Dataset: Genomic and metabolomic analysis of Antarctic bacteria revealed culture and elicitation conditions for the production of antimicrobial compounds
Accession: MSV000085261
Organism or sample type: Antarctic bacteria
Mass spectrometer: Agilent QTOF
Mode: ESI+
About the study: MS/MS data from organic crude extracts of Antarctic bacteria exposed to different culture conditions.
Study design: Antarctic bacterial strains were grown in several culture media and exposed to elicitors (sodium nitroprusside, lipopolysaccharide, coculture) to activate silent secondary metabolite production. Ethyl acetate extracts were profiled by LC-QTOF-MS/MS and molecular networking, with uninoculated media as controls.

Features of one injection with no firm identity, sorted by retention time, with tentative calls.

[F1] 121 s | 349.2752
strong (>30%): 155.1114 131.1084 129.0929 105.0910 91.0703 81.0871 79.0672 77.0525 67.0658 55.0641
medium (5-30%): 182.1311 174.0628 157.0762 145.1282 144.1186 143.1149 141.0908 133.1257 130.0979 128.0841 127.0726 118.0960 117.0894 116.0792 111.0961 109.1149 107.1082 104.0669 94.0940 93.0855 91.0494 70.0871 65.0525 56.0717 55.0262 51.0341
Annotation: Fragments with one fitting formula: 118.0960 C4H12N3O+, 105.0910 C5H13O2+.

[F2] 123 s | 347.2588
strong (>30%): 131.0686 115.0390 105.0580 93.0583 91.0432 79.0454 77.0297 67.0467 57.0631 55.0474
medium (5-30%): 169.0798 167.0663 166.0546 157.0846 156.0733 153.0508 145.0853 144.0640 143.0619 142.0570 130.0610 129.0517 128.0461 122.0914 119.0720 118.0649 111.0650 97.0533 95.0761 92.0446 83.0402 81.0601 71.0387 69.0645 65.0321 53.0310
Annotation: Tentative composition C22H35O3+. This scan alone may not settle the call. Much of the strong signal is not assigned to this ion.

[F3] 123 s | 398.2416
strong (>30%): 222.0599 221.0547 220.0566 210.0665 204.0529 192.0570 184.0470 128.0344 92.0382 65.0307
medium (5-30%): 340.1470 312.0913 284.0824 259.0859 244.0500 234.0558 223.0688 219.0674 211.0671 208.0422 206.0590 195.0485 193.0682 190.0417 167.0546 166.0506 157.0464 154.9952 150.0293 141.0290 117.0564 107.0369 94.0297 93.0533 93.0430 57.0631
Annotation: Tentative composition C21H33N3NaO3+. Another ion of the same compound would help confirm this. Much of the strong signal is not assigned to this ion.

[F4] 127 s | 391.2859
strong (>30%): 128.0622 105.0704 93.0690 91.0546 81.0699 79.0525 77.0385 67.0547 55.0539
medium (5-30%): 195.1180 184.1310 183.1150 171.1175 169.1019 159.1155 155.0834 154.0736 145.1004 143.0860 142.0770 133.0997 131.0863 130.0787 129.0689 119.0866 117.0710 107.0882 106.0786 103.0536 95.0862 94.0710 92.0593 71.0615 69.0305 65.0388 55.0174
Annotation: Tentative composition C24H39O4+. (p = 0.60).
Peak assignments: 55.0174 C3H3O+ | 55.0539 C4H7+ | 65.0388 C5H5+ | 67.0547 C5H7+ | 77.0385 C6H5+ | 79.0525 C6H7+ | 81.0699 C6H9+ | 91.0546 C7H7+ | 93.0690 C7H9+ | 95.0862 C7H11+ | 103.0536 C8H7+ | 105.0704 C8H9+ | 117.0710 C9H9+ | 119.0866 C9H11+ | 129.0689 C10H9+ | 131.0863 C10H11+ | 133.0997 C10H13+ | 143.0860 C11H11+ | 145.1004 C11H13+ | 159.1155 C12H15+ | 169.1019 C13H13+ | 171.1175 C13H15+ | 183.1150 C14H15+ | 195.1180 C15H15+

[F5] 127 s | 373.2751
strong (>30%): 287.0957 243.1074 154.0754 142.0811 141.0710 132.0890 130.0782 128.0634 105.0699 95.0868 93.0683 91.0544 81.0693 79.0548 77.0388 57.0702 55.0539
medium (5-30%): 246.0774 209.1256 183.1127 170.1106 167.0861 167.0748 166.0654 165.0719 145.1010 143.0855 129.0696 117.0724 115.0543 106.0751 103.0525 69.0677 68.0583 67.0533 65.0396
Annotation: Ion C24H37O3+, likely [M+H]+ of C24H36O3; structure open. (p = 0.72).
Peak assignments: 55.0539 C4H7+ | 57.0702 C4H9+ | 65.0396 C5H5+ | 67.0533 C5H7+ | 77.0388 C6H5+ | 79.0548 C6H7+ | 81.0693 C6H9+ | 91.0544 C7H7+ | 93.0683 C7H9+ | 95.0868 C7H11+ | 103.0525 C8H7+ | 105.0699 C8H9+ | 115.0543 C9H7+ | 129.0696 C10H9+ | 141.0710 C11H9+ | 143.0855 C11H11+ | 145.1010 C11H13+ | 167.0861 C13H11+

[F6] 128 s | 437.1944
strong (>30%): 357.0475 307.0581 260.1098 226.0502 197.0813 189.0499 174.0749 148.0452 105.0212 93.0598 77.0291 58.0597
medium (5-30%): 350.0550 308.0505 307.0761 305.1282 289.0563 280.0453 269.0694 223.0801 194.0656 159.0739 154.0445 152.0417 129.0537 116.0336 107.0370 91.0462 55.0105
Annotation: Tentative composition C24H30NaO6+. This scan alone may not settle the call. Much of the strong signal is not assigned to this ion.

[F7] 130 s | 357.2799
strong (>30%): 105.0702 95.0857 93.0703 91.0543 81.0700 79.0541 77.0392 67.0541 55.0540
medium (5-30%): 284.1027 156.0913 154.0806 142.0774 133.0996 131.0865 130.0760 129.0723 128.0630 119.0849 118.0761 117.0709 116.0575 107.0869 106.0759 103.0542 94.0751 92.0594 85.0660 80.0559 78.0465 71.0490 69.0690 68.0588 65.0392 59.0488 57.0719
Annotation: Tentative composition C24H37O2+. (p = 0.56).
Peak assignments: 55.0540 C4H7+ | 59.0488 C3H7O+ | 65.0392 C5H5+ | 67.0541 C5H7+ | 69.0690 C5H9+ | 71.0490 C4H7O+ | 77.0392 C6H5+ | 79.0541 C6H7+ | 81.0700 C6H9+ | 85.0660 C5H9O+ | 91.0543 C7H7+ | 93.0703 C7H9+ | 95.0857 C7H11+ | 103.0542 C8H7+ | 105.0702 C8H9+ | 117.0709 C9H9+ | 119.0849 C9H11+ | 131.0865 C10H11+ | 133.0996 C10H13+

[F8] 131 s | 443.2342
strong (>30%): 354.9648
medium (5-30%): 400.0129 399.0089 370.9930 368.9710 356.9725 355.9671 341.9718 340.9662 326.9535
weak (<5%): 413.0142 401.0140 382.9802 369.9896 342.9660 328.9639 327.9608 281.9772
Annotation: Tentative composition C28H31N2O3+. This scan alone may not settle the call. Much of the strong signal is not assigned to this ion.

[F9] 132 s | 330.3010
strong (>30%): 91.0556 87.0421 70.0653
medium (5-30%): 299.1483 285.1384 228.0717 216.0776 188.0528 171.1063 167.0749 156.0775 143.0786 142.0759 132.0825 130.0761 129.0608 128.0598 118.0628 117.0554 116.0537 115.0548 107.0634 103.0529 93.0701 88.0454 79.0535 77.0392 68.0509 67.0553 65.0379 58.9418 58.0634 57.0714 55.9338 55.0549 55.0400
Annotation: Ion formula C19H40NO3+; adduct and structure open. This scan alone may not settle the call. (p = 0.92).
Peak assignments: 55.0549 C4H7+ | 65.0379 C5H5+ | 67.0553 C5H7+ | 77.0392 C6H5+ | 79.0535 C6H7+ | 87.0421 C4H7O2+ | 93.0701 C7H9+ | 103.0529 C8H7+ | 117.0554 C5H9O3+

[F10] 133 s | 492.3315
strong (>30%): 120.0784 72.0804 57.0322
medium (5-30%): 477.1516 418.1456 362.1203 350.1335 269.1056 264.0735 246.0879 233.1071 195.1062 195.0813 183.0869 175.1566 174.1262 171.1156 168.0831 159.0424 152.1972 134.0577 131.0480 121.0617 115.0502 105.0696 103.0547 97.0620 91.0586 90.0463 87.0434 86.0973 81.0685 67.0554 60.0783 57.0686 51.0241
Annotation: Fragments with one fitting formula: 103.0547 C8H7+, 87.0434 C4H7O2+, 86.0973 C5H12N+, 72.0804 C4H10N+, 67.0554 C5H7+, 57.0686 C4H9+, 57.0322 C3H5O+, 51.0241 C4H3+. Often a marker: 86.0973 (leucine or isoleucine immonium); isomers are possible. Candidate ion formulas, none certain: C28H46NO6+ 0.43.

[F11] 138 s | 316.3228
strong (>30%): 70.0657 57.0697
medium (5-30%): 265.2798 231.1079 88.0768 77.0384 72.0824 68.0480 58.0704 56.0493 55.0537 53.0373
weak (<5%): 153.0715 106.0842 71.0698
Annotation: Tentatively 2-[2-hydroxyethyl(pentadecyl)amino]ethanol, CCCCCCCCCCCCCCCN(CCO)CCO or a related isomer (C19H41NO2, [M+H]+). (p = 0.54).
Peak assignments: 53.0373 C4H5+ | 55.0537 C4H7+ | 56.0493 C3H6N+ | 57.0697 C4H9+ | 68.0480 C4H6N+ | 70.0657 C4H8N+ | 88.0768 C4H10NO+
Structure candidates for C19H41NO2 [M+H]+, most likely first: 2-[2-hydroxyethyl(pentadecyl)amino]ethanol, CCCCCCCCCCCCCCCN(CCO)CCO, p=0.54 | not listed, p=0.46

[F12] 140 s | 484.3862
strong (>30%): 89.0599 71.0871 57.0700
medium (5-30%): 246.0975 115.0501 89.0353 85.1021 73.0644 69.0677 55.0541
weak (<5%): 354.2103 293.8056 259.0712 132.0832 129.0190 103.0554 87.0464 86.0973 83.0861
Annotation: Ion C24H54NO8+, likely [M+NH4]+ of C24H50O8; structure open. Likely class: Organooxygen compounds. (p = 0.89).
Peak assignments: 55.0541 C4H7+ | 57.0700 C4H9+ | 73.0644 C4H9O+ | 85.1021 C6H13+ | 89.0599 C4H9O2+
Structure candidates for C24H50O8 [M+NH4]+, most likely first: CCCCCCCCCCOCCOCCOCCOCCOCCOCCOCCO, p=0.50 | CC(C)CCCCCCCOCCOCCOCCOCCOCCOCCOCCO, p=0.05 | CCCCCCCCOCCOCCOCCOCCOCCOCCOCCOCC, p=0.04 | not listed, p=0.41

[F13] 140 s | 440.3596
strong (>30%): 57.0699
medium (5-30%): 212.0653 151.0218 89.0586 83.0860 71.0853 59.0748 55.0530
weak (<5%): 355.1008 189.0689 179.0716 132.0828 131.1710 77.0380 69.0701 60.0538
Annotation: Ion C22H50NO7+, likely [M+NH4]+ of C22H46O7; structure open. (p = 0.82).
Peak assignments: 55.0530 C4H7+ | 57.0699 C4H9+ | 71.0853 C5H11+ | 83.0860 C6H11+ | 89.0586 C4H9O2+ | 151.0218 C4H7O6+
Structure candidates for C22H46O7 [M+NH4]+, most likely first: CCCCCCCCCCOCCOCCOCCOCCOCCOCCO, p=0.50 | not listed, p=0.50

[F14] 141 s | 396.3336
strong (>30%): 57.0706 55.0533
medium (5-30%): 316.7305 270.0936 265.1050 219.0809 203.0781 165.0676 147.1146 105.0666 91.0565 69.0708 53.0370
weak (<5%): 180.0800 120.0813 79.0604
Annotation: Tentative composition C20H46NO6+. This scan alone may not settle the call. (p = 0.73).
Peak assignments: 53.0370 C4H5+ | 55.0533 C4H7+ | 57.0706 C4H9+ | 69.0708 C5H9+
Structure candidates for C20H42O6 [M+NH4]+, most likely first: 2-[2-[2-[2-(2-decoxyethoxy)ethoxy]ethoxy]ethoxy]ethanol, CCCCCCCCCCOCCOCCOCCOCCOCCO, p=0.27 | 2-[2-[12-[2-(2-hydroxyethoxy)ethoxy]dodecoxy]ethoxy]ethanol, OCCOCCOCCCCCCCCCCCCOCCOCCO, p=0.06 | not listed, p=0.67

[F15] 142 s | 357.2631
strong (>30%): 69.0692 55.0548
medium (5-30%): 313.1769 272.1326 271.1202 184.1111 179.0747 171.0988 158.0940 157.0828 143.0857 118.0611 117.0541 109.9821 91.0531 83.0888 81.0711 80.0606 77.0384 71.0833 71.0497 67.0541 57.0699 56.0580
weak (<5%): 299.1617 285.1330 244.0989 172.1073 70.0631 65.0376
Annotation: Ion C20H37O5+, likely [M+H]+ of C20H36O5; structure open. This scan alone may not settle the call. (p = 0.71).
Peak assignments: 55.0548 C4H7+ | 57.0699 C4H9+ | 67.0541 C5H7+ | 69.0692 C5H9+ | 71.0497 C4H7O+ | 77.0384 C6H5+ | 81.0711 C6H9+ | 91.0531 C7H7+ | 117.0541 C5H9O3+ | 143.0857 C11H11+
